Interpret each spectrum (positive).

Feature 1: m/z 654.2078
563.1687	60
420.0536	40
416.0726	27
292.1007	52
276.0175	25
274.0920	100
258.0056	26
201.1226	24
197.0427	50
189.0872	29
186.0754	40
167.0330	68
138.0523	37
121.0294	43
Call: Formula: undetermined. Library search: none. Observed at 0.8 min.

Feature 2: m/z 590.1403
431.1049	42	C16H23N4O6S2+ (C6H9NO2S lost)
333.0894	85
298.0527	54
259.0690	36
241.0307	79
201.0650	100
195.0272	25	C7H5N3O4+•
191.0811	25	C10H11N2O2+
177.0322	32	C5H9N2O3S+
174.0546	26	C10H8NO2+
173.0698	37	C10H9N2O+
151.9850	38
122.0262	32	C3H8NO2S+
106.0649	56	C7H8N+
Call: C22H32N5O8S3+; most likely C22H31N5O8S3 as [M+H]+. No structure assigned. Estimated probability 0.82. Observed at 1.7 min.
Possible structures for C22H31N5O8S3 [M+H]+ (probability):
- CC1(C)SC(C(NC(=O)C(N)c2ccccc2)C(=O)NC(CSSCC(N)C(=O)O)C(=O)O)NC1C(=O)O (in silico) 21%
- other 79%

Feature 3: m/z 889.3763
657.2033	10
436.2268	17
366.1358	15	C9H24N3O12+
314.0951	12
292.1010	16
275.0977	15
274.0921	49	C11H16NO7+
233.1488	69	C10H21N2O4+
204.0866	100	C8H14NO5+
197.0443	12	C9H9O5+
186.0755	50	C8H12NO4+
126.0548	24	C6H8NO2+
121.0282	18	C7H5O2+
120.0881	12
Call: Ion formula probably C35H61N4O22+. Estimated probability 0.71. Observed at 1.1 min.

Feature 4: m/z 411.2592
281.1000	18	C12H15N3O5+•
273.1436	13	C12H21N2O5+ (C8H14N2 lost)
255.1340	9	C12H19N2O4+ (C8H16N2O lost)
231.0978	11	C9H15N2O5+ (C11H20N2 lost)
225.1241	25	C11H17N2O3+ (C9H18N2O2 lost)
213.1225	100	C10H17N2O3+ (C10H18N2O2 lost)
162.0408	52
160.0425	34
136.0620	83	C7H8N2O+•
130.0865	13	C6H12NO2+
128.0701	11	C6H10NO2+
116.0709	15	C5H10NO2+
115.0423	11	C8H5N+•
114.0368	20
Call: [M+H]+ of C20H34N4O5; probably CC(C)C(N)C(=O)NC(C(=O)N1CCCC1C(=O)N1CCCC1C(=O)O)C(C)C or a near isomer. Likely class: Polypeptides. Estimated probability 0.70. Observed at 1.7 min.
Possible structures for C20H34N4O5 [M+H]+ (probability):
- CC(C)C(N)C(=O)NC(C(=O)N1CCCC1C(=O)N1CCCC1C(=O)O)C(C)C 70%
- other 30%

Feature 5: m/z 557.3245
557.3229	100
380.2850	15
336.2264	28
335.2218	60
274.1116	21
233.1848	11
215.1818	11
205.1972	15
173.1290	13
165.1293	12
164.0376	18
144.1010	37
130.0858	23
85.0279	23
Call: Fragments with one fitting formula: 130.0858 C6H12NO2+, 85.0279 C4H5O2+. Formula: undetermined. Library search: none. Observed at 2.9 min.

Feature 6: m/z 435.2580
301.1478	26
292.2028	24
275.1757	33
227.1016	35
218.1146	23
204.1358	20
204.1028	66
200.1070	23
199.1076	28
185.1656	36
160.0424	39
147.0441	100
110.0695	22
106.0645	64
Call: Fragments with one fitting formula: 106.0645 C7H8N+. Formula: undetermined. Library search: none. Observed at 1.9 min.

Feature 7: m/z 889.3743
437.2358	15
436.2282	29
366.1425	32	C17H22N2O7+•
292.1022	19	C11H18NO8+
274.0909	38	C11H16NO7+
234.1522	21
233.1505	81
205.0904	16
204.0861	100	C8H14NO5+
197.0440	15	C9H9O5+
187.1485	15	C14H19+
186.0762	48	C8H12NO4+
168.0630	16
126.0544	31	C6H8NO2+
Call: Ion formula probably C35H61N4O22+. Estimated probability 0.71. Observed at 1.2 min.

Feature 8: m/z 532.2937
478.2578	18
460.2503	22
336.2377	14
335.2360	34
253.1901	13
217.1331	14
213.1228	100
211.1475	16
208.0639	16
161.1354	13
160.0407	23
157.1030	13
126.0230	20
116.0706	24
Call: The ion is C26H46NO8S+. This scan alone may not settle the call. Observed at 2.0 min.

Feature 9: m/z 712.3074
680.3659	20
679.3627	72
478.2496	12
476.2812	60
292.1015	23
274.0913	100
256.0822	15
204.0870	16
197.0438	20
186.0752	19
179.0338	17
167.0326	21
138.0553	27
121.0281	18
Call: Fragments with one fitting formula: 138.0553 C7H8NO2+. Formula: undetermined. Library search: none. Observed at 0.8 min.

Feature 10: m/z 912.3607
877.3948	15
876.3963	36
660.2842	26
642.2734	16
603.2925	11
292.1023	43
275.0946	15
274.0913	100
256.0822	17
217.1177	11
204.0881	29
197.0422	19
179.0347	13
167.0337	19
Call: Formula: undetermined. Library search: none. Observed at 1.0 min.

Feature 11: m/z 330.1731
270.1499	5
266.1560	5	C15H24NOS+ (CH2O2 + H2O lost)
228.0472	25
227.1256	9
226.1809	8
226.1335	14
225.1311	100	C13H21OS+ (C3H7NO3 lost)
224.1470	7	C13H22NS+ (C3H6O4 lost)
209.1667	6
208.1692	32	C13H22NO+ (C3H6O3S lost)
139.0218	7	C7H7OS+ (C9H21NO3 lost)
121.1029	5
111.0256	6	C6H7S+
91.0545	5	C7H7+
Call: Ion formula probably C16H28NO4S+. This scan alone may not settle the call. Estimated probability 0.75. Observed at 2.4 min.

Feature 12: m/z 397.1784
235.1519	13
234.1482	100	C14H20NO2+ (C5H9NO3S lost)
216.1375	24	C14H18NO+ (C5H11NO4S lost)
204.1014	5	C12H14NO2+ (C7H15NO3S lost)
192.1376	26	C12H18NO+
176.1069	23	C11H14NO+
163.0988	5
162.0917	4	C10H12NO+
148.0756	15	C9H10NO+
137.0831	5
Call: Ion formula probably C19H29N2O5S+. Estimated probability 0.56. Observed at 2.1 min.

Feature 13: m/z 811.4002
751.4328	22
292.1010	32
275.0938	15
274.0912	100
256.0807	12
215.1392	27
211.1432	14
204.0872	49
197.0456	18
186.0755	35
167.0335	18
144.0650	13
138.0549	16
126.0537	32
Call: Fragments with one fitting formula: 144.0650 C6H10NO3+, 138.0549 C7H8NO2+. Formula: undetermined. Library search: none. Observed at 1.9 min.

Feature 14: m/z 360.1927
263.1399	31
229.1535	91	C11H21N2O3+ (C8H5NO lost)
217.1316	54
213.1236	100	C10H17N2O3+ (C9H9NO lost)
187.1061	53
167.0818	38	C8H11N2O2+ (C11H15NO2 lost)
160.0429	37
145.1014	28	C11H13+
120.0807	90	C8H10N+
116.0696	64	C5H10NO2+
110.0697	69
106.0651	34	C7H8N+
104.0537	25
98.0539	24
Call: Ion formula probably C19H26N3O4+. This scan alone may not settle the call. Estimated probability 0.72. Observed at 1.9 min.
Possible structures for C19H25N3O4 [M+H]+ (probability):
- Phe-Pro-Pro, NC(Cc1ccccc1)C(=O)N1CCCC1C(=O)N1CCCC1C(=O)O 23%
- Pro-Phe-Pro, O=C(NC(Cc1ccccc1)C(=O)N1CCCC1C(=O)O)C1CCCN1 6%
- other 71%

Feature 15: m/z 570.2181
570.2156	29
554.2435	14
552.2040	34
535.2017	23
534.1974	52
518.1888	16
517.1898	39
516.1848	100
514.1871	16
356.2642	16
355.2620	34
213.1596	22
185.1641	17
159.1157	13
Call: Neutral losses: 2 H2O to 534.1974, 3 H2O to 516.1848. Formula: undetermined. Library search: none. Observed at 2.3 min.

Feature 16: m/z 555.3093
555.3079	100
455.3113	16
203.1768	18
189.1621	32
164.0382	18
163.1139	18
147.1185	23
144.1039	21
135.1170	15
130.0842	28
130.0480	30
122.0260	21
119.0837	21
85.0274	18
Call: Ion formula probably C28H47N2O7S+. This scan alone may not settle the call. Observed at 2.6 min.

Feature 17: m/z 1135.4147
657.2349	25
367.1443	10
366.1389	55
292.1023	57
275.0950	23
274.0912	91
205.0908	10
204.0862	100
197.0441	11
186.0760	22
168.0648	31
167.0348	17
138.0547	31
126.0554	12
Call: Fragments with one fitting formula: 138.0547 C7H8NO2+, 126.0554 C6H8NO2+. Formula: undetermined. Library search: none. Observed at 1.0 min.

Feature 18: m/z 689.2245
350.1053	4
349.1039	13
348.1032	100	C14H20O10+•
274.0907	10	C11H16NO7+
204.0846	7
173.0749	10
172.0715	87
167.0347	4
159.0294	6	C6H7O5+
141.0190	7	C6H5O4+
128.0462	7
126.0787	12
Call: Ion formula probably C25H41N2O20+. Likely class: Organooxygen compounds. This scan alone may not settle the call. Estimated probability 0.77. Observed at 0.8 min.

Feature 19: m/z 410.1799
217.1401	12
216.1378	69	C14H18NO+ (C6H10O7 lost)
202.1173	12
201.1145	100	C13H15NO+•
188.1059	8	C12H14NO+
186.0918	6	C12H12NO+
173.0841	8
172.0754	4	C11H10NO+
Call: Ion formula probably C20H28NO8+. This scan alone may not settle the call. Estimated probability 0.71. Observed at 2.0 min.

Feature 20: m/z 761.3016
476.1731	8
475.1704	28	C23H27N2O9+
300.1417	18
299.1388	100	C17H19N2O3+
184.0734	9
Call: Tentatively Bilirubin glucuronide, C=CC1=C(C)C(=Cc2[nH]c(Cc3[nH]c(C=C4NC(=O)C(C)=C4C=C)c(C)c3CCC(=O)O)c(CCC(=O)OC3OC(C(=O)O)C(O)C(O)C3O)c2C)NC1=O or a related isomer (C39H44N4O12, [M+H]+). Likely class: Tetrapyrroles and derivatives. Estimated probability 0.53. Observed at 2.7 min.
Possible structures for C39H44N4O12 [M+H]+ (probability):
- Bilirubin glucuronide, C=CC1=C(C)C(=Cc2[nH]c(Cc3[nH]c(C=C4NC(=O)C(C)=C4C=C)c(C)c3CCC(=O)O)c(CCC(=O)OC3OC(C(=O)O)C(O)C(O)C3O)c2C)NC1=O 23%
- mono(glucosyluronic acid)bilirubin, C=CC1=C(C)C(=Cc2[nH]c(Cc3[nH]c(C=C4NC(=O)C(C)=C4C=C)c(C)c3CCC(=O)OC3OC(C(=O)O)C(O)C(O)C3O)c(CCC(=O)O)c2C)NC1=O 21%
- C=CC1=C(C)C(=Cc2[nH]c(Cc3[nH]c(C=C4NC(=O)C(C)=C4C=C)c(C)c3CCC(=O)O)c(CCC(=O)OC3C(O)C(O)OC(C(=O)O)C3O)c2C)NC1=O 3%
- C=CC1=C(C)C(=Cc2[nH]c(Cc3[nH]c(C=C4NC(=O)C(C)=C4C=C)c(C)c3CCC(=O)O)c(CCC(=O)OC3C(O)OC(C(=O)O)C(O)C3O)c2C)NC1=O 3%
- other 50%

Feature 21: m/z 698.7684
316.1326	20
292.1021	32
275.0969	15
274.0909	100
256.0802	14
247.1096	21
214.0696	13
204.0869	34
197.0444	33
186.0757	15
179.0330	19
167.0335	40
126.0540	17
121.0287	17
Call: Formula: undetermined. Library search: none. Observed at 1.7 min.

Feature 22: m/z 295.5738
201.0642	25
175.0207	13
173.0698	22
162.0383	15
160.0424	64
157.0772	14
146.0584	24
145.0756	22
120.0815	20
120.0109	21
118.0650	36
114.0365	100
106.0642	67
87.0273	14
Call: Formula: undetermined. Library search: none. Observed at 1.7 min.

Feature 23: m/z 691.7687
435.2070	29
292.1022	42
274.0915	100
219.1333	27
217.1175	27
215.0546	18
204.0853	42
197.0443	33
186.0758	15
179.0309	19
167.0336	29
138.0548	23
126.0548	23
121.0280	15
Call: Fragments with one fitting formula: 138.0548 C7H8NO2+, 126.0548 C6H8NO2+. Formula: undetermined. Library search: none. Observed at 0.9 min.

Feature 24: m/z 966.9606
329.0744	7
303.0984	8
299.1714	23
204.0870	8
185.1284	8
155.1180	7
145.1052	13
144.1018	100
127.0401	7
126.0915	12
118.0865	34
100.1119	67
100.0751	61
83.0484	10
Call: Fragments with one fitting formula: 155.1180 C8H15N2O+, 144.1018 C7H14NO2+, 126.0915 C7H12NO+, 118.0865 C5H12NO2+, 100.1119 C6H14N+. Formula: undetermined. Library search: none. Observed at 1.8 min.

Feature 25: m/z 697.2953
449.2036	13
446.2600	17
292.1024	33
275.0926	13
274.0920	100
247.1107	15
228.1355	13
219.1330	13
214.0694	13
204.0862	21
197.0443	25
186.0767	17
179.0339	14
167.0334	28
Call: Formula: undetermined. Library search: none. Observed at 1.6 min.

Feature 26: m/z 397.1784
235.1507	17
234.1486	100	C14H20NO2+ (C5H9NO3S lost)
216.1369	21
192.1372	23	C12H18NO+
192.1008	7	C11H14NO2+
188.1075	5	C12H14NO+
177.1106	5
176.1068	18	C11H14NO+
163.0997	5
150.0918	4	C9H12NO+
148.0747	14	C9H10NO+
147.0682	4
137.0831	5
Call: Ion formula probably C19H29N2O5S+. Estimated probability 0.56. Observed at 2.0 min.

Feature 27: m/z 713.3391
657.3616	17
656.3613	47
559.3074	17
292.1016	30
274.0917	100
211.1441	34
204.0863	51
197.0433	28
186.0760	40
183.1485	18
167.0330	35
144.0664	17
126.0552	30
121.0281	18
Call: Fragments with one fitting formula: 126.0552 C6H8NO2+. Formula: undetermined. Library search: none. Observed at 1.8 min.

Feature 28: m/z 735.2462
368.1273	15
325.1392	25
324.1367	100
308.1134	10
307.1107	54
279.1172	16
274.0896	9
189.0688	14
175.0867	32	C10H11N2O+
174.0582	33	C7H12NO2S+
160.0409	16
151.0866	14	C8H11N2O+
130.0700	10
106.0657	22	C7H8N+
Call: Ion formula probably C32H43N6O10S2+. Likely class: Carboxylic acids and derivatives. Estimated probability 0.89. Observed at 1.4 min.
Possible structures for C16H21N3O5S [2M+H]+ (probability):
- CC1(C)SC(C(NC(=O)C(N)c2ccccc2)C(=O)O)NC1C(=O)O 30%
- other 70%

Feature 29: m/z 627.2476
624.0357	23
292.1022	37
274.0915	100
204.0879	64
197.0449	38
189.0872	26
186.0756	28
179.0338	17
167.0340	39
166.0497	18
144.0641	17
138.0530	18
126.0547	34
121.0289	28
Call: Fragments with one fitting formula: 126.0547 C6H8NO2+. Formula: undetermined. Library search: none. Observed at 0.7 min.

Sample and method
Sample origin: Mus musculus
Acquired on: impact
Study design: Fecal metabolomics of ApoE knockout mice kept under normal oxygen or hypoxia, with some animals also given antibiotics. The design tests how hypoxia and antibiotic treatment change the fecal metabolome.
Material: feces
Genotype: ApoE knockout
Title: ApoE-Knockout Mice Hypoxia Antibiotics
